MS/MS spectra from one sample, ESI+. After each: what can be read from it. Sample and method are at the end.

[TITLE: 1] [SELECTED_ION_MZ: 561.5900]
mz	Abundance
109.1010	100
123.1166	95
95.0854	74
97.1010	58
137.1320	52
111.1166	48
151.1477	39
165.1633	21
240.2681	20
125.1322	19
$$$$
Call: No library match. No formula scored well. Low-mass fragments fit 123.1166 C9H15+, 109.1010 C8H13+, 95.0854 C7H11+. tR 64.8 min.

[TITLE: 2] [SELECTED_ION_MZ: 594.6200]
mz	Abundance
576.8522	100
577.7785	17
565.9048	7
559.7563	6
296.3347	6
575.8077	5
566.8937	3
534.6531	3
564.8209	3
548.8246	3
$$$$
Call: Reads as inorganic or metal-containing ion. (p = 0.80). tR 64.9 min.

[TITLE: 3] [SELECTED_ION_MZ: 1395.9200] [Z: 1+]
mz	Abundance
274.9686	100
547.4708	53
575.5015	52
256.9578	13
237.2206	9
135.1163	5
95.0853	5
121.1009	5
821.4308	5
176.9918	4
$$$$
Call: Main product ions: 274.9686 C3H10NaO9P2+, 256.9578 C3H8NaO8P2+, 237.2206 C16H29O+, 135.1163 C10H15+. Likely formula C75H138O17P2 ([M+Na]+, ion C75H138NaO17P2+). Class: Glycerophospholipids. (p = 0.82). tR 65.0 min.

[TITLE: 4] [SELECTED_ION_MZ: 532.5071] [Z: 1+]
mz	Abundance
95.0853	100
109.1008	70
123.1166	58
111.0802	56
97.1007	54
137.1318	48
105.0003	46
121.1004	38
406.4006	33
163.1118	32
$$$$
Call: Main product ions: 123.1166 C9H15+, 109.1008 C8H13+, 95.0853 C7H11+. Tentative composition C35H66NO2+. (p = 0.63). tR 65.0 min.

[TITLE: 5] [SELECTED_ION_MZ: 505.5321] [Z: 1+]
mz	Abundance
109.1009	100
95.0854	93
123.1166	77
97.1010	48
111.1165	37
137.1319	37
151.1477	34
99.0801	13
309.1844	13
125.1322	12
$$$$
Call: Main product ions: 109.1009 C8H13+, 95.0854 C7H11+. Likely formula C35H68O ([M+H]+, ion C35H69O+). (p = 0.84). tR 65.1 min.
Chance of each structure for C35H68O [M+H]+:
  7% pentatriacont-26-en-2-one, CCCCCCCCC=CCCCCCCCCCCCCCCCCCCCCCCCC(C)=O
  6% pentatriacont-9-en-18-one, CCCCCCCCC=CCCCCCCCC(=O)CCCCCCCCCCCCCCCCC
  87% other

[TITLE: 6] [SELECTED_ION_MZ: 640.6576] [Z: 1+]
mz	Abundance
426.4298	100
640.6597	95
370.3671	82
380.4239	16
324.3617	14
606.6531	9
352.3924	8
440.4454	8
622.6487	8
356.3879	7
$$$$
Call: Fragments: 440.4454 C28H58NO2+, 426.4298 C27H56NO2+, 380.4239 C26H54N+, 370.3671 C23H48NO2+, 352.3924 C24H50N+, 324.3617 C22H46N+. Tentative composition C41H86NO3+. (p = 0.81). tR 65.2 min.

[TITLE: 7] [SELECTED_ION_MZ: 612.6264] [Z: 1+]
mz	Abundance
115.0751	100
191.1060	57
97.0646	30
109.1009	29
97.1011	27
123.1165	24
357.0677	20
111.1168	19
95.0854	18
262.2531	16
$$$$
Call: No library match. Formula candidates: C39H82NO3+ 0.48. Low-mass fragments fit 123.1165 C9H15+, 109.1009 C8H13+, 97.1011 C7H13+. tR 65.3 min.

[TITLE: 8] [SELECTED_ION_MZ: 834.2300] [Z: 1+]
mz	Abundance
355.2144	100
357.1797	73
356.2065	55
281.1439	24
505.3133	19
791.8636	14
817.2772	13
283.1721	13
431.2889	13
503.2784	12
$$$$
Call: Reads as siloxane background ion. This scan alone may not settle the call. (p = 0.93). tR 65.4 min.

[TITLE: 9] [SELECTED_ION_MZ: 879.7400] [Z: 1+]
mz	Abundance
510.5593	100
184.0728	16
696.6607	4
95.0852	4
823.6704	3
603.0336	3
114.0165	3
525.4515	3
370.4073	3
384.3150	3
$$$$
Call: Tentative composition C57H99O6+. tR 65.4 min.

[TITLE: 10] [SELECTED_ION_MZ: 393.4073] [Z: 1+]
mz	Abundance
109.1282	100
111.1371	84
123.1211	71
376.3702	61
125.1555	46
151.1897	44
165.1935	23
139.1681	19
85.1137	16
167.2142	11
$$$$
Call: Ion formula C27H53O+; adduct and structure open. This scan alone may not settle the call. Some main peaks are unassigned, so the spectrum may be mixed. tR 65.4 min.

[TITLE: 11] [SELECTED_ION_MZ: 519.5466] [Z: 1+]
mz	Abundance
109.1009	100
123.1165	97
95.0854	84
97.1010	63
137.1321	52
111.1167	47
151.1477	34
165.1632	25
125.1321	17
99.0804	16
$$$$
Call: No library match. Formula candidates: C36H71O+ 0.58. If right, neutral C36H70O, [M+H]+. If C36H71O+: main product ions: 123.1165 C9H15+, 109.1009 C8H13+, 97.1010 C7H13+, 95.0854 C7H11+. tR 65.4 min.

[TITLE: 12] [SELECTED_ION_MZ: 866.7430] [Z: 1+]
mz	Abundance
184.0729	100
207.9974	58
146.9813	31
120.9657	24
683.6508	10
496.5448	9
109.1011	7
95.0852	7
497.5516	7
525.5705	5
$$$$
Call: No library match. No formula scored well. Low-mass fragments fit 109.1011 C8H13+, 95.0852 C7H11+. tR 65.5 min.

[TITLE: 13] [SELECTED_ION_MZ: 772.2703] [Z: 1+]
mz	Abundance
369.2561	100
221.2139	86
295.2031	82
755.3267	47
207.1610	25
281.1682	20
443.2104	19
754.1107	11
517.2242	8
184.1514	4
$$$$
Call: Reads as siloxane background ion. This scan alone may not settle the call. (p = 0.93). tR 65.5 min.

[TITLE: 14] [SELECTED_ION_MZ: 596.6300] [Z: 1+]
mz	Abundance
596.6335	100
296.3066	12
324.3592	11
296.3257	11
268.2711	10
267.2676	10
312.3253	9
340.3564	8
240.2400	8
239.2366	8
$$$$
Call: Reads as inorganic or metal-containing ion. This scan alone may not settle the call. (p = 0.78). tR 65.5 min.

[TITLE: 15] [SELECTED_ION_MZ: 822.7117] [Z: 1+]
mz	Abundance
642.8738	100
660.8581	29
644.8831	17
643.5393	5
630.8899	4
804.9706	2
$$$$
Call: Ion formula C50H96NO7+; adduct and structure open. This scan alone may not settle the call. Some main peaks are unassigned, so the spectrum may be mixed. tR 65.8 min.

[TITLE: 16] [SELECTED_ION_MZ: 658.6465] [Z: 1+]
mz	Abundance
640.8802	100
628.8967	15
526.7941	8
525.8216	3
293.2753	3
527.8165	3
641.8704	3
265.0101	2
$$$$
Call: Ion formula C44H84NO2+; adduct and structure open. This scan alone may not settle the call. Some main peaks are unassigned, so the spectrum may be mixed. tR 65.9 min.

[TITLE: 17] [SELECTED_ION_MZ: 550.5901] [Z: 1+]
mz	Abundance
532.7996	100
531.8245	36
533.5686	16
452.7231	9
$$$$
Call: Ion formula C37H76NO+; adduct and structure open. tR 65.9 min.

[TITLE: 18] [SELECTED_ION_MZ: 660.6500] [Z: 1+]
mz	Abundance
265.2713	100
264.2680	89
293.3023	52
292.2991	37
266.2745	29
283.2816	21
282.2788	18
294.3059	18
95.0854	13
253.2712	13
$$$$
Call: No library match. No formula scored well. Low-mass fragments fit 95.0854 C7H11+. tR 65.9 min.

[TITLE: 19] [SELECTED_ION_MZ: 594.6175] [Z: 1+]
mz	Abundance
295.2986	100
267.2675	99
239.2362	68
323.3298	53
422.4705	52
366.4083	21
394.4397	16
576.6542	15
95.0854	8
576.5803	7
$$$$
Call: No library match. Formula candidates: C39H80NO2+ 0.79. If right, neutral C39H79NO2, [M+H]+. If C39H80NO2+: main product ions: 295.2986 C20H39O+, 267.2675 C18H35O+, 239.2362 C16H31O+. tR 66.0 min.

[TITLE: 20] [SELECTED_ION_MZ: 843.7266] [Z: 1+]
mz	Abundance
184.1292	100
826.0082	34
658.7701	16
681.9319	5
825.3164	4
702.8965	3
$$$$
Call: Tentative composition C49H100N2O6P+. This scan alone may not settle the call. Some main peaks are unassigned, so the spectrum may be mixed. tR 66.0 min.

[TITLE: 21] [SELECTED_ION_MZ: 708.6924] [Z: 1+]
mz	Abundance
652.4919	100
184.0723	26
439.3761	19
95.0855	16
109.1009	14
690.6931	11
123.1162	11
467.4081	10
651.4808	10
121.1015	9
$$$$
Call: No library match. No formula scored well. Low-mass fragments fit 123.1162 C9H15+, 109.1009 C8H13+, 95.0855 C7H11+. tR 66.0 min.

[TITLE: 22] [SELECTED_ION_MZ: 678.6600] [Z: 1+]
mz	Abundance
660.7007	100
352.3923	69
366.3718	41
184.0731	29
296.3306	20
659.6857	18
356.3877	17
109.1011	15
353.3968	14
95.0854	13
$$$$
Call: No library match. No formula scored well. Low-mass fragments fit 109.1011 C8H13+, 95.0854 C7H11+. tR 66.0 min.

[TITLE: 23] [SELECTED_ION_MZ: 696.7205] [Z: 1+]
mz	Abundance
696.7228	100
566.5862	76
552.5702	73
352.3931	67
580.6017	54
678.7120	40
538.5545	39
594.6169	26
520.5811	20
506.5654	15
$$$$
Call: Reads as inorganic or metal-containing ion. (p = 0.80). tR 66.1 min.

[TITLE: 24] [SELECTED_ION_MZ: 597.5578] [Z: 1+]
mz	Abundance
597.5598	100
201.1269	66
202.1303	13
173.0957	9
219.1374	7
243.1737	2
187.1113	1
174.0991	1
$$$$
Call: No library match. Formula candidates: C41H73O2+ 0.75. If right, neutral C41H72O2, [M+H]+. If C41H73O2+: main product ions: 219.1374 C14H19O2+, 201.1269 C14H17O+, 173.0957 C12H13O+. tR 66.1 min.

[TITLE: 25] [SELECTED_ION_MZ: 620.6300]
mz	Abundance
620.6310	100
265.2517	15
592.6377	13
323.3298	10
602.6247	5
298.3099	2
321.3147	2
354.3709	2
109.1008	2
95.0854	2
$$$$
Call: Reads as inorganic or metal-containing ion. This scan alone may not settle the call. (p = 0.78). tR 66.2 min.

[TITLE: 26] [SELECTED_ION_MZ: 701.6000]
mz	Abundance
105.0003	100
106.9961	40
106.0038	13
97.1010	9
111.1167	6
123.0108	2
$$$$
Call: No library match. No formula scored well. Low-mass fragments fit 111.1167 C8H15+, 97.1010 C7H13+. tR 66.2 min.

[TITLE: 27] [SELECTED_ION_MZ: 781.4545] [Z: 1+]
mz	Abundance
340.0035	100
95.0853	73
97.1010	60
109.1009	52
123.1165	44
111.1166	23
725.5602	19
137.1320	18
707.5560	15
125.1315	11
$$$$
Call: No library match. No formula scored well. Low-mass fragments fit 109.1009 C8H13+, 97.1010 C7H13+, 95.0853 C7H11+. tR 66.3 min.

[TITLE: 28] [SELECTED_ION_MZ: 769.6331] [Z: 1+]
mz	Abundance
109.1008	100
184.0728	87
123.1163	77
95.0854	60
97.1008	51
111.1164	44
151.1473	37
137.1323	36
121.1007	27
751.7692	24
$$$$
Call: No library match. No formula scored well. Low-mass fragments fit 123.1163 C9H15+, 109.1008 C8H13+, 95.0854 C7H11+. tR 66.4 min.

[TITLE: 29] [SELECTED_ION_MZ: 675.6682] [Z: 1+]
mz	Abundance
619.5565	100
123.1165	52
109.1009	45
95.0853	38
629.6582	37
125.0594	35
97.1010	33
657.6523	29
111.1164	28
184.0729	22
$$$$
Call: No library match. No formula scored well. Low-mass fragments fit 123.1165 C9H15+, 109.1009 C8H13+, 95.0853 C7H11+. tR 66.4 min.

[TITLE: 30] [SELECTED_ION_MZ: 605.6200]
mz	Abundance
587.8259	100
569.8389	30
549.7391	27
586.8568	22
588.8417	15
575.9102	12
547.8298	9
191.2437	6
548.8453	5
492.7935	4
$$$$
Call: Tentative composition C41H81O2+. This scan alone may not settle the call. tR 66.4 min.

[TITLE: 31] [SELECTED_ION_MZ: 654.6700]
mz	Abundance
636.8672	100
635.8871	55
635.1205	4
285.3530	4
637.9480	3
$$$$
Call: Reads as inorganic or metal-containing ion. This scan alone may not settle the call. (p = 0.78). tR 66.5 min.

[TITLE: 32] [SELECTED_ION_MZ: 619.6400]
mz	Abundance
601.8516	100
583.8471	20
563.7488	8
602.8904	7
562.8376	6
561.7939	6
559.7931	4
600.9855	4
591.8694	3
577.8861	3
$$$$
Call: Ion formula C42H83O2+; adduct and structure open. This scan alone may not settle the call. tR 66.5 min.

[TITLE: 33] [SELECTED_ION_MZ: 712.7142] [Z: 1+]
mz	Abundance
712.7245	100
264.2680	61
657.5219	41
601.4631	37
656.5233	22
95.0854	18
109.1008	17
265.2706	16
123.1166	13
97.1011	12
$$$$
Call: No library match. No formula scored well. Low-mass fragments fit 123.1166 C9H15+, 109.1008 C8H13+, 95.0854 C7H11+. tR 66.6 min.

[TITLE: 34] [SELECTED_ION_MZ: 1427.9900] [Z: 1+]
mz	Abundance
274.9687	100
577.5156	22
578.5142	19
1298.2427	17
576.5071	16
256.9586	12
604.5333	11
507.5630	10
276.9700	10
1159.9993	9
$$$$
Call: Tentative composition C77H144NaO17P2+. The selected precursor is its M+2 isotope peak. (p = 0.51). tR 66.7 min.

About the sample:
Species: Homo sapiens
Mass spectrometer: LTQ Orbitrap Velos
Time: 0 h
Method: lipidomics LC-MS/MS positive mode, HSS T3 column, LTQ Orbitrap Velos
Treatment: mock infection
Material: primary human airway epithelial cells
Data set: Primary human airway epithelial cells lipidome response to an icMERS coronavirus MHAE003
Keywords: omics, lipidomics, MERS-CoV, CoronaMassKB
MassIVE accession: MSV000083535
